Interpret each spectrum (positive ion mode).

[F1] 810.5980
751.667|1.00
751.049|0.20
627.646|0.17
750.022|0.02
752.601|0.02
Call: Ion formula C44H86NNaO8P+; adduct and structure open. A better scan would help confirm this. Some main peaks are unassigned, so the spectrum may be mixed. RT 21.9 min.

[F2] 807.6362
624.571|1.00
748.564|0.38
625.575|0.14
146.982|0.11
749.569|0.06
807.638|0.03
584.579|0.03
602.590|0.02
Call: Tentatively the lipid SM 40:2;O2 (C45H89N2O6P, [M+Na]+). RT 22.2 min.
Peak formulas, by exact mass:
  807.638: precursor
  748.564: C42H80NNaO6P+ loss of C3H9N
  146.982: C2H5NaO4P+

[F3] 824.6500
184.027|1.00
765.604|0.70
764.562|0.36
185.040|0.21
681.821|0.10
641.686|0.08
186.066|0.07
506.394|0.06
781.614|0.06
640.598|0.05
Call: Ion formula probably C48H91NO7P+. A better scan would help confirm this. RT 21.8 min.

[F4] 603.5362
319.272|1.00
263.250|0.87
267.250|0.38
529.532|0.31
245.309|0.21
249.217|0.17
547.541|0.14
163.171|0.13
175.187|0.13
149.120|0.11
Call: Ion formula probably C39H71O4+. A better scan would help confirm this. RT 21.2 min.

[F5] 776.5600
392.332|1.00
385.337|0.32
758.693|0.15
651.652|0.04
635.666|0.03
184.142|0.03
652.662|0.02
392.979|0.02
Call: Ion formula C45H79NO7P+; adduct and structure open. Likely class: Glycerophospholipids. A better scan would help confirm this. RT 21.5 min.
Peak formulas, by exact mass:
  392.332: C28H42N+

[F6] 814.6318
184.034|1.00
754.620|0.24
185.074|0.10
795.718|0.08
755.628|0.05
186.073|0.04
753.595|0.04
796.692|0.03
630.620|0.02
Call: Ion formula probably C46H89NO8P+. RT 22.1 min.

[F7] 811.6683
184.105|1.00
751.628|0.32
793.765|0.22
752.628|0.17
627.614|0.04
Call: Ion formula C47H92N2O6P+; adduct and structure open. A better scan would help confirm this. Some main peaks are unassigned, so the spectrum may be mixed. RT 22.1 min.

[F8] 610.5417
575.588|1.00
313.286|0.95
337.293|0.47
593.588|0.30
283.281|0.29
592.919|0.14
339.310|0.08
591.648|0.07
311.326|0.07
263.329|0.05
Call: Ion formula C37H72NO5+; adduct and structure open. A better scan would help confirm this. RT 22.4 min.

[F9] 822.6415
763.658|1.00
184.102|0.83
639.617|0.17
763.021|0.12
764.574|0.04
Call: Ion formula probably C48H89NO7P+. A better scan would help confirm this. Some main peaks are unassigned, so the spectrum may be mixed. RT 21.6 min.

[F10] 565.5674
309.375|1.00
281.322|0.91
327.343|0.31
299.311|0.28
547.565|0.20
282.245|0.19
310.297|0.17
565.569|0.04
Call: Ion formula probably C36H73N2O2+. Some main peaks are unassigned, so the spectrum may be mixed. RT 22.8 min.

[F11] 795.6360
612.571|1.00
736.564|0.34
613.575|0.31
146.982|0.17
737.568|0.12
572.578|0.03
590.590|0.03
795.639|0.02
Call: C44H89N2NaO6P+; most likely C44H89N2O6P as [M+Na]+. No structure assigned. Likely class: Sphingolipids. RT 22.7 min.
Peak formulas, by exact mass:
  795.639: precursor
  736.564: C41H80NNaO6P+ loss of C3H9N
  146.982: C2H5NaO4P+

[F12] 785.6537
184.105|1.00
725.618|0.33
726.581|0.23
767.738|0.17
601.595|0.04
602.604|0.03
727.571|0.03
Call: Ion formula C45H90N2O6P+; adduct and structure open. A better scan would help confirm this. Some main peaks are unassigned, so the spectrum may be mixed. RT 21.9 min.

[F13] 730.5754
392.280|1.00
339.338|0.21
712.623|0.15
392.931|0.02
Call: Ion formula probably C41H81NO7P+. RT 23.0 min.
Peak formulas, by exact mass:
  392.280: C23H38NO4+

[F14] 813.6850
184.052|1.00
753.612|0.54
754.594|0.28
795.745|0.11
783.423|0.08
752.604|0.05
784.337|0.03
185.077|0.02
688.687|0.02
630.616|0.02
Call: [M+H]+ of SM 42:2;O2, C47H93N2O6P. A better scan would help confirm this. RT 22.7 min.

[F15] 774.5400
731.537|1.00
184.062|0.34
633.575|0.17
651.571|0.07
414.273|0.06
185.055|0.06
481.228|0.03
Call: Tentatively the lipid PE O-38:5 (C43H78NO7P, [M+Na]+). A better scan would help confirm this. RT 21.9 min.
Peak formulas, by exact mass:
  731.537: C42H77NaO6P+ loss of HNCO
  651.571: C42H76NaO3+ loss of CH2NO4P
  414.273: C20H42NNaO4P+

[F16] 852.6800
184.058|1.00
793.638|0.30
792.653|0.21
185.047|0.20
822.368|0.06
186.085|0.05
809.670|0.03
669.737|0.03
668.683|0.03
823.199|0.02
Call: Ion formula probably C50H93NO7P+. The selected precursor is its M+2 isotope peak. RT 22.9 min.

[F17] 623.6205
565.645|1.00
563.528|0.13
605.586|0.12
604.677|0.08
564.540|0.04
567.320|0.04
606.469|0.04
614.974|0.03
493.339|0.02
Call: Likely inorganic or metal-containing ion. RT 22.8 min.

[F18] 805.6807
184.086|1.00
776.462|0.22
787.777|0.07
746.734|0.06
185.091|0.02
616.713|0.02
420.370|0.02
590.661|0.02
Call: Ion formula probably C45H94N2O7P+. A better scan would help confirm this. RT 22.6 min.

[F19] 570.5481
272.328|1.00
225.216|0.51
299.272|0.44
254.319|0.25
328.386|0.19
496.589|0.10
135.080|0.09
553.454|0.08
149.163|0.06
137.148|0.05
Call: Ion formula probably C35H72NO4+. A better scan would help confirm this. RT 22.7 min.

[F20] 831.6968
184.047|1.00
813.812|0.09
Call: Ion formula probably C47H96N2O7P+. A better scan would help confirm this. RT 22.5 min.

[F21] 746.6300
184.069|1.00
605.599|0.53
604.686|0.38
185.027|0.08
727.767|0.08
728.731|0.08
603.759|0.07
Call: Ion formula probably C42H86N2O6P+. The selected precursor is its M+1 isotope peak. RT 21.2 min.

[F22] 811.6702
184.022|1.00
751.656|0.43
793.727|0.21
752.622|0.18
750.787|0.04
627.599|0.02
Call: Ion formula probably C47H92N2O6P+. A better scan would help confirm this. Some main peaks are unassigned, so the spectrum may be mixed. RT 22.4 min.

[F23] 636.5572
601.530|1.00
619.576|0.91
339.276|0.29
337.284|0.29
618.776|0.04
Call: Ion formula C39H74NO5+; adduct and structure open. A better scan would help confirm this. Some main peaks are unassigned, so the spectrum may be mixed. RT 22.5 min.

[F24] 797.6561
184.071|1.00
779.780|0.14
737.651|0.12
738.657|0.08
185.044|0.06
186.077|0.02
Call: Ion formula probably C46H90N2O6P+. A better scan would help confirm this. RT 21.5 min.

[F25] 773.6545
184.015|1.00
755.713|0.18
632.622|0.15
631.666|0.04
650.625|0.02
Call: Ion formula probably C44H90N2O6P+. A better scan would help confirm this. RT 22.4 min.

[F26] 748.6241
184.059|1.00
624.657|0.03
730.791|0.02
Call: Ion formula probably C42H87NO7P+. A better scan would help confirm this. RT 22.9 min.

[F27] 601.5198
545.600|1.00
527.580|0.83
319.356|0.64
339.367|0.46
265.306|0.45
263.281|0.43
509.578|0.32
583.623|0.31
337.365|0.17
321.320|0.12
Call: Ion formula probably C39H69O4+. A better scan would help confirm this. RT 22.5 min.

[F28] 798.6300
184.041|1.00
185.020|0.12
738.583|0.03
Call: Ion formula probably C46H87NO7P+. The selected precursor is its M+2 isotope peak. RT 21.8 min.

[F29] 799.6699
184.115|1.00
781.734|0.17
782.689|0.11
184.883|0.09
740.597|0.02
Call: Ion formula probably C46H92N2O6P+. A better scan would help confirm this. Some main peaks are unassigned, so the spectrum may be mixed. RT 22.5 min.

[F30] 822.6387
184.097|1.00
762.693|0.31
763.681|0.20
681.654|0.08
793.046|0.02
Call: C48H89NO7P+; most likely C48H88NO7P as [M+H]+. No structure assigned. A better scan would help confirm this. RT 22.2 min.
Peak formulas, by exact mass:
  681.654: C47H85O2+ loss of CH4NO5P
  184.097: C9H14NO3+

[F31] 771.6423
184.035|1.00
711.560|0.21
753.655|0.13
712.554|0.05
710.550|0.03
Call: Ion formula probably C44H88N2O6P+. A better scan would help confirm this. RT 21.5 min.

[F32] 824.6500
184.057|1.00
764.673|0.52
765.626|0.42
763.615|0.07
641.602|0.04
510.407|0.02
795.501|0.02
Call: Ion formula probably C48H91NO7P+. A better scan would help confirm this. RT 22.6 min.

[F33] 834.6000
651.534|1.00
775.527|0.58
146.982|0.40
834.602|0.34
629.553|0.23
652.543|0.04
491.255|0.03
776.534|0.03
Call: Ion formula probably C46H86NNaO8P+. RT 21.3 min.
Peak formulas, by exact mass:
  834.602: precursor
  775.527: C43H77NaO8P+ loss of C3H9N
  629.553: C41H73O4+
  146.982: C2H5NaO4P+

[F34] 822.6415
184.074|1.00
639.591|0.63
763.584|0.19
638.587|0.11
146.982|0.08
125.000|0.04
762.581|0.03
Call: Tentatively the lipid PC O-40:5 (C48H88NO7P, [M+H]+). RT 22.8 min.
Peak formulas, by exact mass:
  638.587: C43H76NO2+ loss of C5H13O5P
  184.074: C5H15NO4P+

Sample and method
Organism or sample type: Homo sapiens
MS platform: LTQ Velos ETD
Method: LC-MS/MS lipidomics positive mode
Clinical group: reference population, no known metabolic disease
Material: blood plasma
Project: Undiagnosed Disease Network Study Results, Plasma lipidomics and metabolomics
